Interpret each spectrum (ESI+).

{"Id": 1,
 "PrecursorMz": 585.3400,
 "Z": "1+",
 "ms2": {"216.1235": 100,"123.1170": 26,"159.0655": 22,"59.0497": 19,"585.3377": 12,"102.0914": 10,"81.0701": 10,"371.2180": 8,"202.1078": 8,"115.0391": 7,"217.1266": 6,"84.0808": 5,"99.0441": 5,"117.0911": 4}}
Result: Assigned ions: 216.1235 C10H18NO4+, 159.0655 C7H11O4+, 123.1170 C9H15+, 59.0497 C3H7O+. Best ion formula, uncertain: C29H49N2O10+. (p = 0.58). Observed at 3.5 min.

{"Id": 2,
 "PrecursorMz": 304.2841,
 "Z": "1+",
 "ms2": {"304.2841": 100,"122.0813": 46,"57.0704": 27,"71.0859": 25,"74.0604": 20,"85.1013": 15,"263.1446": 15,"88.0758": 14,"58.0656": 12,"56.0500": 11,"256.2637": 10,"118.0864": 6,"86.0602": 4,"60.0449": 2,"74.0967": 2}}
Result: Assigned ions: 122.0813 C4H12NO3+, 57.0704 C4H9+. Likely formula C17H37NO3 ([M+H]+, ion C17H38NO3+). Likely class: Organonitrogen compounds. (p = 0.82). Observed at 3.6 min.
Candidates for C17H37NO3 [M+H]+, with the chance of each: 49% N,N-bis(2-hydroxyethyl)tridecan-1-amine oxide, CCCCCCCCCCCCC[N+]([O-])(CCO)CCO; 51% something else

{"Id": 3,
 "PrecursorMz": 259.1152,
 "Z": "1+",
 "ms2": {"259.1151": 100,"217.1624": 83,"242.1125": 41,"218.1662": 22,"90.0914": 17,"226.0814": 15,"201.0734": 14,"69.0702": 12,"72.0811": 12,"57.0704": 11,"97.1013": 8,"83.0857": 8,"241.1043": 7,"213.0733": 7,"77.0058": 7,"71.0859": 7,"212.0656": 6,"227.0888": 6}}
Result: Ion formula C10H20NaO6+; adduct and structure open. Another ion of the same compound would help confirm this. Observed at 3.6 min.

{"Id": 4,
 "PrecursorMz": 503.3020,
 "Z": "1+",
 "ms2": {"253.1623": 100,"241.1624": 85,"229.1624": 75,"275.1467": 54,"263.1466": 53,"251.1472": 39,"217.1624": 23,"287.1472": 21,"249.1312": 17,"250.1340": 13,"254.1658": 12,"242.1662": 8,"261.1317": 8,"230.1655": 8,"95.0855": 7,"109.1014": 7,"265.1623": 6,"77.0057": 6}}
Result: Small ions: 109.1014 C8H13+, 95.0855 C7H11+. No confident formula. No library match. Observed at 3.6 min.

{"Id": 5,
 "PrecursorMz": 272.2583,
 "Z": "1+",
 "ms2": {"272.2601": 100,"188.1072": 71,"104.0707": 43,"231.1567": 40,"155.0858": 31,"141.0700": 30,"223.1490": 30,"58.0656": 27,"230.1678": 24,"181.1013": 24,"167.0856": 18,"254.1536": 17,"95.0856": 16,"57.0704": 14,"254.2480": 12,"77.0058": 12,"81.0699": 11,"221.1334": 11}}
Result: Precursor loses H2O to 254.2480. Fragment formulas: 254.2480 C16H32NO+, 104.0707 C4H10NO2+, 95.0856 C7H11+, 81.0699 C6H9+, 58.0656 C3H8N+, 57.0704 C4H9+. Best ion formula, uncertain: C16H34NO2+. Observed at 3.6 min.

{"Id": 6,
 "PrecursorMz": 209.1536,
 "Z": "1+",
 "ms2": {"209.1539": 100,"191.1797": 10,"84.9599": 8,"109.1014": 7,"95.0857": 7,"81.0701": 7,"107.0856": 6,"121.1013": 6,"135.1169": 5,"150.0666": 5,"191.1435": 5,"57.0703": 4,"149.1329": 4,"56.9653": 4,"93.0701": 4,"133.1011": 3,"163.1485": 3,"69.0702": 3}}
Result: Precursor loses H2O to 191.1435, CH2O2 to 163.1485, C2H4O2 to 149.1329. Main product ions: 109.1014 C8H13+, 107.0856 C8H11+, 95.0857 C7H11+, 81.0701 C6H9+. Ion formula C13H21O2+; adduct and structure open. (p = 1.00). Observed at 3.6 min.

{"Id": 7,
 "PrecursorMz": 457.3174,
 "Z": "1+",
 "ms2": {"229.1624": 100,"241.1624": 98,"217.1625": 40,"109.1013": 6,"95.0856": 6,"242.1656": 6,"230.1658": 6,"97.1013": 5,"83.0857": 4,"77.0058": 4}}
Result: Best ion formula, uncertain: C26H49O2S2+. Another ion of the same compound would help confirm this. (p = 0.70). Observed at 3.6 min.

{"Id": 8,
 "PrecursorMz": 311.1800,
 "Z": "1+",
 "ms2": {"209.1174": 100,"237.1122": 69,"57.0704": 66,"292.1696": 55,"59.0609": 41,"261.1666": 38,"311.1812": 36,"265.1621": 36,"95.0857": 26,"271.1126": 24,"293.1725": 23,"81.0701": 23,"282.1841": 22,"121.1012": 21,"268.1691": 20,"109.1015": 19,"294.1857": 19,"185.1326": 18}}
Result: Small ions: 121.1012 C9H13+, 95.0857 C7H11+, 81.0701 C6H9+, 59.0609 C2H7N2+, 57.0704 C4H9+. No confident formula. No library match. Observed at 3.7 min.

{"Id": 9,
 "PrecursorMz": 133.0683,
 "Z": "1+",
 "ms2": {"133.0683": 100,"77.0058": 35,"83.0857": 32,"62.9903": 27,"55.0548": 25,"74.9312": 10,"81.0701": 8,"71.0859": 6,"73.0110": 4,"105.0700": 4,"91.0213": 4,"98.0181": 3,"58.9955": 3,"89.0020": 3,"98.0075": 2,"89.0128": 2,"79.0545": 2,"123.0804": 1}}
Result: Precursor loses C3H6 to 91.0213, C4H8 to 77.0058. Fragment formulas: 83.0857 C6H11+, 81.0701 C6H9+, 77.0058 C2H5OS+, 71.0859 C5H11+, 62.9903 CH3OS+, 55.0548 C4H7+. Best ion formula, uncertain: C6H13OS+. (p = 0.70). Observed at 3.7 min.
Candidates for C6H12OS [M+H]+, with the chance of each: 17% 1-sulfinylhexane, CCCCCC=S=O; 4% 3-methyl-1-sulfinylpentane, CCC(C)CC=S=O; 79% something else

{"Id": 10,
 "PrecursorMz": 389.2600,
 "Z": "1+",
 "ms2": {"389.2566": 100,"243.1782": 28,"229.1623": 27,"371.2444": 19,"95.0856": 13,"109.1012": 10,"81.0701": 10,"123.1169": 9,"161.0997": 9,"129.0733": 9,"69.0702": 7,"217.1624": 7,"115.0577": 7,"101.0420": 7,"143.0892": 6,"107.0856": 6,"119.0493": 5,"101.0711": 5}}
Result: Small ions: 123.1169 C9H15+, 109.1012 C8H13+, 95.0856 C7H11+, 81.0701 C6H9+, 69.0702 C5H9+. No confident formula. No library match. Observed at 3.7 min.

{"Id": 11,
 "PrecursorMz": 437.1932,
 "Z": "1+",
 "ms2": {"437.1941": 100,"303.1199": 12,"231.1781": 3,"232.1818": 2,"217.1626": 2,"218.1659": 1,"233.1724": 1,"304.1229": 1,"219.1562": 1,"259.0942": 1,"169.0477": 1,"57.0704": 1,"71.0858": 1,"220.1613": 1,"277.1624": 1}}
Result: Main product ions: 303.1199 C15H20NaO5+, 259.0942 C13H16NaO4+. Best ion formula, uncertain: C24H30NaO6+. (p = 0.73). Observed at 3.8 min.
Candidates for C24H30O6 [M+Na]+, with the chance of each: 43% Dimethyldibenzylidene sorbitol, Cc1ccc(C2OC3COC(c4ccc(C)c(C)c4)OC3C(C(O)CO)O2)cc1C; 14% CCc1ccc(C2OC3COC(c4ccc(CC)cc4)OC3C(C(O)CO)O2)cc1; 43% something else

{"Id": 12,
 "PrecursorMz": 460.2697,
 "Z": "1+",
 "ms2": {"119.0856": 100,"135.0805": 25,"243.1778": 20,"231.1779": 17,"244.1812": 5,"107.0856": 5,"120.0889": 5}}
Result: Best ion formula, uncertain: C26H38NO6+. A better scan would help confirm this. (p = 0.75). Observed at 3.8 min.

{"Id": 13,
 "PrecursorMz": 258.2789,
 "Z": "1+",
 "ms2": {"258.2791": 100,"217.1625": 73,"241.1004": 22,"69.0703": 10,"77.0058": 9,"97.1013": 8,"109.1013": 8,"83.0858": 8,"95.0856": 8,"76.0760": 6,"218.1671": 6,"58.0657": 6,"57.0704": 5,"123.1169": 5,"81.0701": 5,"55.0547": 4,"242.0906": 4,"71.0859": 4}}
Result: Peaks explained: 109.1013 C8H13+, 97.1013 C7H13+, 69.0703 C5H9+. Ion formula C16H36NO+; adduct and structure open. Observed at 3.8 min.

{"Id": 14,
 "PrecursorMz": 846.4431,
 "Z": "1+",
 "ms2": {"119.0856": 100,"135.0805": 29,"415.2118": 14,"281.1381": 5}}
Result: Best ion formula, uncertain: C48H64NO12+. Another ion of the same compound would help confirm this. (p = 0.70). Observed at 3.9 min.

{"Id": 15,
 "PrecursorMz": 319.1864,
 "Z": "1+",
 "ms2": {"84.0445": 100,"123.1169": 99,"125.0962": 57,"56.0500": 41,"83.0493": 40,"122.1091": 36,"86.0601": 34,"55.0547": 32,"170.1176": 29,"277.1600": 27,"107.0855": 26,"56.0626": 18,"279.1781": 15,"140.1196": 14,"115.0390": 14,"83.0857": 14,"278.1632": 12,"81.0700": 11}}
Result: Likely formula C14H23NO6 ([M+NH4]+, ion C14H27N2O6+). Another ion of the same compound would help confirm this. (p = 0.72). Observed at 3.9 min.

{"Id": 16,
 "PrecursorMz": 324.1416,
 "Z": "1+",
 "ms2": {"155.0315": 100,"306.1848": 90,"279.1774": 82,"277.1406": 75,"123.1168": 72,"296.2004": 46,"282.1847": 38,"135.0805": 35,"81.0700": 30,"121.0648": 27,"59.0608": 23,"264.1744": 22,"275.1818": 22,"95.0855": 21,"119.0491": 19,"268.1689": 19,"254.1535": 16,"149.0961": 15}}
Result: Fragments: 155.0315 C5H8NaO4+, 135.0805 C9H11O+, 123.1168 C9H15+, 81.0700 C6H9+. Best ion formula, uncertain: C14H23NNaO6+. (p = 0.54). Observed at 3.9 min.

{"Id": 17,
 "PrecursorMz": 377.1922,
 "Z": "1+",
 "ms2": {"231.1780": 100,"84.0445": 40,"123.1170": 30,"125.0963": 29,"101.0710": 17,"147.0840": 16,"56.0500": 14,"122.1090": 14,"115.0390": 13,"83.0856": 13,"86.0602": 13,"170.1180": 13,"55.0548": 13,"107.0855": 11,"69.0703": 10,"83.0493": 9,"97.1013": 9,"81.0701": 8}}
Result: Best ion formula, uncertain: C19H30NaO6+. A better scan would help confirm this. Observed at 3.9 min.

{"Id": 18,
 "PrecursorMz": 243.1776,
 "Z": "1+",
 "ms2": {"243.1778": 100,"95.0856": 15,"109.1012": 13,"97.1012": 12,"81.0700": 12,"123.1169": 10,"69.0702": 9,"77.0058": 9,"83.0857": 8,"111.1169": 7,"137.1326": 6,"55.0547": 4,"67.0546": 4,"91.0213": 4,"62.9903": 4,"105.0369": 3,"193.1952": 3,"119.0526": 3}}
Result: Best ion formula, uncertain: C14H27OS+. A better scan would help confirm this. (p = 0.88). Observed at 4.0 min.

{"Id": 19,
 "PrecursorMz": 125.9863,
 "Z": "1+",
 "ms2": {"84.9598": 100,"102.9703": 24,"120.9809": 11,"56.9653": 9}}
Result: Probably not a sample metabolite as such: calcium adduct ion, CaC3H4NO2+. (p = 0.65). Observed at 4.0 min.

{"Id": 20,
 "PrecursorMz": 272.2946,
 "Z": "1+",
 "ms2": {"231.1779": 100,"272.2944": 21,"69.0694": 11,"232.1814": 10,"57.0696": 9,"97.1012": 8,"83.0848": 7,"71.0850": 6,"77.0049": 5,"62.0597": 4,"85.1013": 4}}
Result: Fragment formulas: 97.1012 C7H13+, 83.0848 C6H11+, 69.0694 C5H9+, 57.0696 C4H9+. Best ion formula, uncertain: C17H38NO+. Much of the strong signal is not assigned to this ion. Observed at 4.0 min.

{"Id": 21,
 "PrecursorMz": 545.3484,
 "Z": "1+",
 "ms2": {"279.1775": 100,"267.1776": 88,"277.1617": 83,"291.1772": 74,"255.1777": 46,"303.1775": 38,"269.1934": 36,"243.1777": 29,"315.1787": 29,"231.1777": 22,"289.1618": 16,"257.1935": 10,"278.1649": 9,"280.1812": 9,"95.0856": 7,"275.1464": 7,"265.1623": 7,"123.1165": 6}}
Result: Candidate ion formulas, none certain: C33H53O2S2+ (score 0.53, explains 94%). Assuming C33H53O2S2+: peaks explained: 291.1772 C18H27OS+, 279.1775 C17H27OS+, 277.1617 C17H25OS+, 267.1776 C16H27OS+. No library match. Observed at 4.0 min.

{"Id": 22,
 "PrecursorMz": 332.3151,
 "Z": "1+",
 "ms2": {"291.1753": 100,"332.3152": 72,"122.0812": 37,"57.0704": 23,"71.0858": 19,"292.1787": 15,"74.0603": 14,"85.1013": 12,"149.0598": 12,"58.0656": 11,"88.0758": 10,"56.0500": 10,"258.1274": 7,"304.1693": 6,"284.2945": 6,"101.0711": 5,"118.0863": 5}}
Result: Best ion formula, uncertain: C19H42NO3+. A better scan would help confirm this. (p = 0.69). Observed at 4.0 min.

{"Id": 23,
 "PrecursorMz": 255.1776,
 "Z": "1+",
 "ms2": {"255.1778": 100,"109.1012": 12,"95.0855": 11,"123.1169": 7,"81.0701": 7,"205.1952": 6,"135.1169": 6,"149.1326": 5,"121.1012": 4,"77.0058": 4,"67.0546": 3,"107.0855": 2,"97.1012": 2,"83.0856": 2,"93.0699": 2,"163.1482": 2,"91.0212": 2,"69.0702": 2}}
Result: Fragment formulas: 123.1169 C9H15+, 109.1012 C8H13+, 95.0855 C7H11+. Best ion formula, uncertain: C15H27OS+. (p = 0.76). Observed at 4.0 min.

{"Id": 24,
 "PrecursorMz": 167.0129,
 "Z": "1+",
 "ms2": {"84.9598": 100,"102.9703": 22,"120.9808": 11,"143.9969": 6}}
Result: Reads as inorganic or metal-containing ion. (p = 0.80). Observed at 4.0 min.

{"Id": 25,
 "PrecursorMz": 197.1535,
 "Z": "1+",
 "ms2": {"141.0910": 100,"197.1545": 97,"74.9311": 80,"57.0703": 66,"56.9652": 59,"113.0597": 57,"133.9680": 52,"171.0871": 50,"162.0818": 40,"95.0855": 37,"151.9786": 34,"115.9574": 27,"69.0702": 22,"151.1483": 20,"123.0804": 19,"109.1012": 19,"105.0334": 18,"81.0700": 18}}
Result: Precursor loses CH2O2 to 151.1483, C4H8 to 141.0910. Fragments: 141.0910 C8H13O2+, 57.0703 C4H9+. Likely formula C12H20O2 ([M+H]+, ion C12H21O2+). (p = 0.85). Observed at 4.0 min.

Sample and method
Source given for the study: environmental samples
Instrument: Q Exactive
Preparation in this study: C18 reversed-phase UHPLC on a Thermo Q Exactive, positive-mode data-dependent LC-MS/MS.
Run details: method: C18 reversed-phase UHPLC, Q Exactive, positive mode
Project: EMP 500 Metabolomics
Repository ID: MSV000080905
